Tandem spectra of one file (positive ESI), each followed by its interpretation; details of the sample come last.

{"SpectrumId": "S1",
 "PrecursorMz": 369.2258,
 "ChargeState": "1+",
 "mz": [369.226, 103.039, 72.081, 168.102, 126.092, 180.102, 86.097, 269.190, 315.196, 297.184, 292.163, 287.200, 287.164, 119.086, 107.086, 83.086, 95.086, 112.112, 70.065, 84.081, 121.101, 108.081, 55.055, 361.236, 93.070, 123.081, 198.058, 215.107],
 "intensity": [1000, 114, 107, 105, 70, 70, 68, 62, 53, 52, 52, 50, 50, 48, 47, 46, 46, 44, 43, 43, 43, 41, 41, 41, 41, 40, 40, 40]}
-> Neutral losses: 3 H2O to 315.196. Small ions: 121.101 C9H13+, 119.086 C9H11+, 112.112 C7H14N+, 108.081 C7H10N+, 107.086 C8H11+, 103.039 C4H7O3+, 95.086 C7H11+, 93.070 C7H9+, 86.097 C5H12N+, 84.081 C5H10N+, 83.086 C6H11+, 72.081 C4H10N+, 70.065 C4H8N+, 55.055 C4H7+. Possible markers: 86.097 (leucine or isoleucine immonium), 84.081 (lysine or pipecolate immonium), 70.065 (proline immonium). No formula scored well. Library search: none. Retention time: 167 s.

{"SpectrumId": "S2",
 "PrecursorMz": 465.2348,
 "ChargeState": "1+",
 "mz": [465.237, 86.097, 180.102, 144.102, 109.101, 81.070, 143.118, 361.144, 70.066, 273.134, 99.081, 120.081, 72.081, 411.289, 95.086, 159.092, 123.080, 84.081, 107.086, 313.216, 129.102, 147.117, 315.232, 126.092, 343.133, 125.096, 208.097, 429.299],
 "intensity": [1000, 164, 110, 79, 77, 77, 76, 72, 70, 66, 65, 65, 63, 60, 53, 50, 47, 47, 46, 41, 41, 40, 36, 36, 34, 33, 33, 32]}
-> Likely formula C25H34N2O5 ([M+Na]+, ion C25H34N2NaO5+). This ion alone may not settle the call. (p = 0.72). Retention time: 168 s.
Peak formulas, by exact mass: 70.066 C4H8N+; 72.081 C4H10N+; 81.070 C6H9+; 84.081 C5H10N+; 86.097 C5H12N+; 95.086 C7H11+; 99.081 C6H11O+; 107.086 C8H11+; 109.101 C8H13+; 120.081 C8H10N+; 123.080 C8H11O+; 125.096 C8H13O+; 126.092 C7H12NO+; 129.102 C6H13N2O+; 143.118 C7H15N2O+; 144.102 C7H14NO2+; 147.117 C11H15+; 159.092 C10H11N2+; 180.102 C10H14NO2+; 208.097 C11H14NO3+; 465.237 C25H34N2NaO5+ (precursor)

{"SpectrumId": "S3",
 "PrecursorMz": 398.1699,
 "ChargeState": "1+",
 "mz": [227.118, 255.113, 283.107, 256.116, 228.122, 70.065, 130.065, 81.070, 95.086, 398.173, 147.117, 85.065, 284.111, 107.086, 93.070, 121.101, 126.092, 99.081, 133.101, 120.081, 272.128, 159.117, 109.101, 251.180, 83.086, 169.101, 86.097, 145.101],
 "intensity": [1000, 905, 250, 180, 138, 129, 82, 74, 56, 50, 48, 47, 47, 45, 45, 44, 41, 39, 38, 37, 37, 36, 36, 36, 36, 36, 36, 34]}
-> Likely formula C21H23N3O5 ([M+H]+, ion C21H24N3O5+). Class: Carboxylic acids and derivatives. (p = 0.89). Retention time: 175 s.
Peak formulas, by exact mass: 70.065 C4H8N+; 81.070 C6H9+; 85.065 C5H9O+; 93.070 C7H9+; 95.086 C7H11+; 107.086 C8H11+; 121.101 C9H13+; 126.092 C7H12NO+; 130.065 C9H8N+; 147.117 C11H15+; 227.118 C14H15N2O+; 255.113 C15H15N2O2+; 283.107 C16H15N2O3+; 398.173 C21H24N3O5+ (precursor)

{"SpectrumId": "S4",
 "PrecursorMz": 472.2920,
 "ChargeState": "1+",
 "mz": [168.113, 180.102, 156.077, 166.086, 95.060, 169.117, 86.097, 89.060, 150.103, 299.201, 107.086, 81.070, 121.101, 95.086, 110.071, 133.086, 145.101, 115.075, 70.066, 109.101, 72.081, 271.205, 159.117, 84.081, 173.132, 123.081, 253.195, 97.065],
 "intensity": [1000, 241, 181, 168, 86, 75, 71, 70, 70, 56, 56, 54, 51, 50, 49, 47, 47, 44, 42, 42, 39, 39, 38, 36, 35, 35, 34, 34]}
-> Ion formula probably C24H42NO8+. This spectrum alone may not be enough to confirm it. Retention time: 177 s.

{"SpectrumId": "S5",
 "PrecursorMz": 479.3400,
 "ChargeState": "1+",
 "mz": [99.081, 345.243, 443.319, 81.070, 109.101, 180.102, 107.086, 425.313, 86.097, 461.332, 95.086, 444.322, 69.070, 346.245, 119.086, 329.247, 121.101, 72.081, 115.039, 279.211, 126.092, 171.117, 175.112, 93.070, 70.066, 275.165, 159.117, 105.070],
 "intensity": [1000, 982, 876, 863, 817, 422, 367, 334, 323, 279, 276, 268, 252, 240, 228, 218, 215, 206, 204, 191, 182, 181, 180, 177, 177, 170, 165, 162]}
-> Neutral losses: H2O to 461.332, 2 H2O to 443.319. Small ions: 171.117 C13H15+, 159.117 C12H15+, 126.092 C7H12NO+, 121.101 C9H13+, 119.086 C9H11+, 115.039 C5H7O3+, 109.101 C8H13+, 107.086 C8H11+, 105.070 C8H9+, 95.086 C7H11+, 93.070 C7H9+, 86.097 C5H12N+, 81.070 C6H9+, 72.081 C4H10N+, 70.066 C4H8N+, 69.070 C5H9+. Possible markers: 86.097 (leucine or isoleucine immonium), 70.066 (proline immonium). No formula scored well. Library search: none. Retention time: 178 s.

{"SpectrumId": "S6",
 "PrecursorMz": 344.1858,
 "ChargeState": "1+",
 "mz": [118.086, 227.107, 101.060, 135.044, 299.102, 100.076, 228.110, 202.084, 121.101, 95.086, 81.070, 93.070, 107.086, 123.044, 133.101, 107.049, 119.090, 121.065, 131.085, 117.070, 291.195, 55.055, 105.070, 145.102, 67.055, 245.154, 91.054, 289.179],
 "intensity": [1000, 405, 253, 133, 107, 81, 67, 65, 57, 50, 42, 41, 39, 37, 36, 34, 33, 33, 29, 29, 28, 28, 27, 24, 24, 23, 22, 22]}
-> Ion formula probably C20H26NO4+. (p = 0.65). Retention time: 179 s.
Peak formulas, by exact mass: 81.070 C6H9+; 93.070 C7H9+; 95.086 C7H11+; 100.076 C5H10NO+; 101.060 C5H9O2+; 118.086 C5H12NO2+; 121.101 C9H13+; 135.044 C8H7O2+; 227.107 C15H15O2+

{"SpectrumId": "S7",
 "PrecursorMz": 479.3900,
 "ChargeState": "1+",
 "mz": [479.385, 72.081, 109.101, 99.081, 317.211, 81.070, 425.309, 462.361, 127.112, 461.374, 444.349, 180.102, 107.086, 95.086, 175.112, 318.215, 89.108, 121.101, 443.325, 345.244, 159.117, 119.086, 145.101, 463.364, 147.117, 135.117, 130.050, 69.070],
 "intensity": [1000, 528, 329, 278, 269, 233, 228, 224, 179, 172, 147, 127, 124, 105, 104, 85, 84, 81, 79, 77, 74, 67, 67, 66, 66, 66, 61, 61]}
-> Small ions: 159.117 C12H15+, 147.117 C11H15+, 145.101 C11H13+, 135.117 C10H15+, 130.050 C5H8NO3+, 121.101 C9H13+, 119.086 C9H11+, 109.101 C8H13+, 107.086 C8H11+, 95.086 C7H11+, 89.108 C4H13N2+, 81.070 C6H9+, 72.081 C4H10N+, 69.070 C5H9+. No formula scored well. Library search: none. Retention time: 185 s.

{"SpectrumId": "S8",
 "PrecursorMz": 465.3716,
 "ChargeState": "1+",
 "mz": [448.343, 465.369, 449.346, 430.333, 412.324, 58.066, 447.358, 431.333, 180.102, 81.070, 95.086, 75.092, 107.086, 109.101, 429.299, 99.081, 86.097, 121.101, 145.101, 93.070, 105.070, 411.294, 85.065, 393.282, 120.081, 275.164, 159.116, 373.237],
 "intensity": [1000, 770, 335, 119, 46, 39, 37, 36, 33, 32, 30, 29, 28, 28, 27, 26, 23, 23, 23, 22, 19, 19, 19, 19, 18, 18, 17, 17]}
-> Likely formula C27H48N2O4 ([M+H]+, ion C27H49N2O4+). Class: Steroids and steroid derivatives. (p = 0.73). Retention time: 185 s.
Ranked candidates for C27H48N2O4 [M+H]+: CC(CCC(=O)NCCCN)C1CCC2C3C(O)C(O)C4CC(O)CCC4(C)C3CCC12C (in silico) (15%); CC(CCC(=O)NCCCN)C1C(O)CC2C3C(O)CC4CC(O)CCC4(C)C3CCC21C (in silico) (4%); something else (81%)
Peak formulas, by exact mass: 430.333 C27H44NO3+ loss of H2O + NH3; 448.343 C27H46NO4+ loss of NH3; 465.369 C27H49N2O4+ (precursor)

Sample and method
Sample origin: Rattus norvegicus
MS platform: Q Exactive
Material: feces
Data set: ONR RatStudy
Tags: Sleep Deprivation
MassIVE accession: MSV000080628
